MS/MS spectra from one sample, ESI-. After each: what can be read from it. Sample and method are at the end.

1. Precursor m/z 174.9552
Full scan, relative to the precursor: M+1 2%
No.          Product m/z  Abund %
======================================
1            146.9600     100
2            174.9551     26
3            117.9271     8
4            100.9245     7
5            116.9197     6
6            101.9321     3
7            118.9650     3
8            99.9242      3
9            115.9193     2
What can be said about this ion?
Likely inorganic or metal-containing ion. Estimated probability 0.80. Elutes at 137 s. Energy setting: 21.5.

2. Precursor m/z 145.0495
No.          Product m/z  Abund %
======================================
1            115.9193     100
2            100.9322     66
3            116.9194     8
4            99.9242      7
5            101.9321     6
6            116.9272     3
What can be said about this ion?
Likely inorganic or metal-containing ion. Estimated probability 0.80. The spectrum may be mixed. Elutes at 132 s. Energy setting: 21.5.

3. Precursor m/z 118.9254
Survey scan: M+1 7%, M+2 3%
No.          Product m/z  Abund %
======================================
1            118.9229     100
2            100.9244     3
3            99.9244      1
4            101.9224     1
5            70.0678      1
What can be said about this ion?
Likely inorganic or metal-containing ion. Estimated probability 0.80. Elutes at 133 s. Energy setting: 21.5.

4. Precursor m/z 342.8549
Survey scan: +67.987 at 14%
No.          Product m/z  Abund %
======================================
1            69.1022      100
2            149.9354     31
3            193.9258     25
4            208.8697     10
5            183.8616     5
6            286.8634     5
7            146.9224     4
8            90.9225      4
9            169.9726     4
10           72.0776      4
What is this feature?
Likely inorganic or metal-containing ion. This scan alone may not settle the call. Estimated probability 0.78. Elutes at 136 s. Energy setting: 21.5.

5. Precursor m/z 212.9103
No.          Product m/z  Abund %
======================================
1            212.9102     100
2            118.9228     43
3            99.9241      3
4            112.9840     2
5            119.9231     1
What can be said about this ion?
Likely inorganic or metal-containing ion. Estimated probability 0.80. Elutes at 137 s. Energy setting: 21.5.

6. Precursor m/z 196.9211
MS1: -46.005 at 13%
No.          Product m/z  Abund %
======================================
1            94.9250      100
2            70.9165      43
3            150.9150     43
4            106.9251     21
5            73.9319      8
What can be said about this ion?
Likely inorganic or metal-containing ion. Estimated probability 0.80. Elutes at 138 s. Energy setting: 21.5.

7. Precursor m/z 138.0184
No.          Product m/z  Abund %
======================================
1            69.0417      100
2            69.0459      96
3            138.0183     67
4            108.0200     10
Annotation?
Likely inorganic or metal-containing ion. This scan alone may not settle the call. Estimated probability 0.78. Elutes at 143 s. Energy setting: 21.5.

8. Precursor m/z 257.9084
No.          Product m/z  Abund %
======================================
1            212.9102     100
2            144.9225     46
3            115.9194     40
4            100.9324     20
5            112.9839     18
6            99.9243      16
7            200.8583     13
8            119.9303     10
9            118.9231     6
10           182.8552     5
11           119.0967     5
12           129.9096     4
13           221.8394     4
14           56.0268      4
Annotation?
Likely inorganic or metal-containing ion. Estimated probability 0.80. Elutes at 133 s. Energy setting: 21.5.

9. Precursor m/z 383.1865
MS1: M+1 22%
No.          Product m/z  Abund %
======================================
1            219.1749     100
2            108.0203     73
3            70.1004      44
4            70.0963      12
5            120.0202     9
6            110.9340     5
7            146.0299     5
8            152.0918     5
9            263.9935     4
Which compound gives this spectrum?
Best ion formula, uncertain: C23H27O5-. Elutes at 135 s. Energy setting: 21.5.

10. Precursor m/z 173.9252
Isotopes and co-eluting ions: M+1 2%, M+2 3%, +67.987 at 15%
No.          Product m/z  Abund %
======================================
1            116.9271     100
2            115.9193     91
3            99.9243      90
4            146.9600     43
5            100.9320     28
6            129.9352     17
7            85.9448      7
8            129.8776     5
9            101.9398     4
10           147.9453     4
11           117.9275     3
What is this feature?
Likely inorganic or metal-containing ion. Estimated probability 0.80. Elutes at 141 s. Energy setting: 21.5.

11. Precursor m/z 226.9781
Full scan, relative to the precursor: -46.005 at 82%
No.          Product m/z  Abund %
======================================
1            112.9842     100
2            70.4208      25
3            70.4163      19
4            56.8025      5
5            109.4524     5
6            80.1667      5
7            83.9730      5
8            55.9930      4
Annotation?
Likely inorganic or metal-containing ion. This scan alone may not settle the call. Estimated probability 0.78. Elutes at 145 s. Energy setting: 21.5.

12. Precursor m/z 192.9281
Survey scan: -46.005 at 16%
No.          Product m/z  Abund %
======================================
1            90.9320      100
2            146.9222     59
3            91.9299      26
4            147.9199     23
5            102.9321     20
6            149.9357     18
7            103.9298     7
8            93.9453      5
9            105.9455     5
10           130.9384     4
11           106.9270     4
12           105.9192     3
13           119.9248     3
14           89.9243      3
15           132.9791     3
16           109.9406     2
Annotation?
Likely inorganic or metal-containing ion. Estimated probability 0.80. Elutes at 134 s. Energy setting: 21.5.

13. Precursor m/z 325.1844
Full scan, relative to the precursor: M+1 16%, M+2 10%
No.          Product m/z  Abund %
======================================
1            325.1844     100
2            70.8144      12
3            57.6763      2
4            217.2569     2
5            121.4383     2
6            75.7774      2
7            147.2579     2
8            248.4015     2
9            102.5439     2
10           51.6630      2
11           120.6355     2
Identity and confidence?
The ion is C18H29O3S-. This scan alone may not settle the call. Elutes at 133 s. Energy setting: 21.5.

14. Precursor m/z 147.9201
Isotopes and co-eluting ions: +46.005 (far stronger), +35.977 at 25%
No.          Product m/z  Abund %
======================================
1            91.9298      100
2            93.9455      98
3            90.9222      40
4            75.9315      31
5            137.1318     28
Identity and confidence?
Likely inorganic or metal-containing ion. Estimated probability 0.65. Elutes at 144 s. Energy setting: 21.5.

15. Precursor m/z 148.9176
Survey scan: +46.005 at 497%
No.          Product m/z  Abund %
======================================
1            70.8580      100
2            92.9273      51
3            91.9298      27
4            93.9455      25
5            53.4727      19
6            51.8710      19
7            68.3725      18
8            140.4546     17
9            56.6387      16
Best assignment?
Likely inorganic or metal-containing ion. This scan alone may not settle the call. Estimated probability 0.78. Elutes at 134 s. Energy setting: 21.5.

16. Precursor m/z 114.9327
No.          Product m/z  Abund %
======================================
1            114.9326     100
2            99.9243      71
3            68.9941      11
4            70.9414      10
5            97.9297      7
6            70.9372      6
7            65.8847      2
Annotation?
Likely inorganic or metal-containing ion. This scan alone may not settle the call. Estimated probability 0.78. Elutes at 138 s. Energy setting: 21.5.

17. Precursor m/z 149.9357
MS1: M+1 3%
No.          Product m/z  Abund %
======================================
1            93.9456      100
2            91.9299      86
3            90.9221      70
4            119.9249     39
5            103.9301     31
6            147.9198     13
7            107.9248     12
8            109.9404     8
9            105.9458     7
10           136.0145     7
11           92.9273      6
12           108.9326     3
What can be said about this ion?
Likely inorganic or metal-containing ion. Estimated probability 0.80. Elutes at 132 s. Energy setting: 21.5.

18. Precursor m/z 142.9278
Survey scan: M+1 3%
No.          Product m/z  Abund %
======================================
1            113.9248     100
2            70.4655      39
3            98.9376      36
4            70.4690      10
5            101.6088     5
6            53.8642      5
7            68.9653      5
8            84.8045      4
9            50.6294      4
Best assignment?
Likely inorganic or metal-containing ion. Estimated probability 0.80. Elutes at 132 s. Energy setting: 21.5.

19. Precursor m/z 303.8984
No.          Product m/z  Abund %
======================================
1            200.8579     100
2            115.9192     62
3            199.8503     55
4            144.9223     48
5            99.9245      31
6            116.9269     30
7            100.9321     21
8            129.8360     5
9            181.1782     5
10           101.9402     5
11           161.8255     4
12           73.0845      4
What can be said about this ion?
Likely inorganic or metal-containing ion. Estimated probability 0.80. Elutes at 139 s. Energy setting: 21.5.

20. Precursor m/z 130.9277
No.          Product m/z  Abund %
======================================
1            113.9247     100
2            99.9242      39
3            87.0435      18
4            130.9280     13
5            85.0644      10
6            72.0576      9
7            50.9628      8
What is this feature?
Likely inorganic or metal-containing ion. Estimated probability 0.80. Elutes at 131 s. Energy setting: 21.5.

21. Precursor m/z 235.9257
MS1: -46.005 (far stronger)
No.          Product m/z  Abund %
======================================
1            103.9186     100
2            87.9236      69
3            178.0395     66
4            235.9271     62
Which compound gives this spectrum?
Likely inorganic or metal-containing ion. This scan alone may not settle the call. Estimated probability 0.78. Elutes at 134 s. Energy setting: 21.5.

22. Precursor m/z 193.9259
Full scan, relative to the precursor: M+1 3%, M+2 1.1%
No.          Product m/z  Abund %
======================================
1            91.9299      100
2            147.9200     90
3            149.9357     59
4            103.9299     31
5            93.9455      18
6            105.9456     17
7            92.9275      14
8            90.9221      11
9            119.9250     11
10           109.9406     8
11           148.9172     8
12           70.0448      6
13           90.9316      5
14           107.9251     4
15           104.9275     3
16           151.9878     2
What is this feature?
Likely inorganic or metal-containing ion. Estimated probability 0.80. Elutes at 132 s. Energy setting: 21.5.

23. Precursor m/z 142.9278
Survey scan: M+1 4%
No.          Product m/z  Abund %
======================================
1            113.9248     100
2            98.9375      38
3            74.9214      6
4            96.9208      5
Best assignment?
Likely inorganic or metal-containing ion. Estimated probability 0.65. Elutes at 142 s. Energy setting: 21.5.

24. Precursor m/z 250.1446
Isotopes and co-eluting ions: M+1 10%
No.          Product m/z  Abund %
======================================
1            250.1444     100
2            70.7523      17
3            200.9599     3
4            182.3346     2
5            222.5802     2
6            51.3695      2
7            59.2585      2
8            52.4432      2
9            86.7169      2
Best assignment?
Likely inorganic or metal-containing ion. This scan alone may not settle the call. Estimated probability 0.78. Elutes at 135 s. Energy setting: 21.5.

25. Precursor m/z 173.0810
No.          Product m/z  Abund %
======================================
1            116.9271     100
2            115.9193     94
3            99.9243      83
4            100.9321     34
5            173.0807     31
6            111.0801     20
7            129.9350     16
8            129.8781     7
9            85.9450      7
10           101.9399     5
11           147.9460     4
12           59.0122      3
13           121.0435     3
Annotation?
Likely inorganic or metal-containing ion. Estimated probability 0.80. Elutes at 134 s. Energy setting: 21.5.

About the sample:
Sample origin: Solanum lycopersicum
MS platform: Thermo Q Exactive Plus Orbitrap
This injection: extract: isopropanol/chloroform/methanol lipid extraction; material: roots; treatment: control (no waterlogging); strain: Moneymaker; method: C30 reversed phase, negative mode; chromatography: Reversed phase; Thermo Accucore C30 (150 x 2.1mm,2.6um)
Project: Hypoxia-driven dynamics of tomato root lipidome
